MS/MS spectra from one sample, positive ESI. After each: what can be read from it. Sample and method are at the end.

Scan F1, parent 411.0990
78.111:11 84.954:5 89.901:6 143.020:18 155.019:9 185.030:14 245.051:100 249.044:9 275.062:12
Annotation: Tentative formulas, best first: C19H18F3N2O3S+, score 0.39. RT = 0.3 min

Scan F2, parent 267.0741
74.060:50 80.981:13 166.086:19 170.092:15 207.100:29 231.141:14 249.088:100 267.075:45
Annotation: Tentative composition C10H16KN2O4+. This ion alone may not settle the call. RT = 0.8 min

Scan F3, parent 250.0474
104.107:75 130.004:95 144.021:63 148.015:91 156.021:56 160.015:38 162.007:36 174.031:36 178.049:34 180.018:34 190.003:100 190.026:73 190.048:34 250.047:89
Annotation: Neutral losses: C2H4O2 to 190.026. RT = 0.3 min

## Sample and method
Organism or sample type: Homo sapiens
Instrument: Q Exactive
Study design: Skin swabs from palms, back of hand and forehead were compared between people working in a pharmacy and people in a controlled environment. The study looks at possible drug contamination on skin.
Material: skin swab
Dataset: Pharm vs Control Skin study
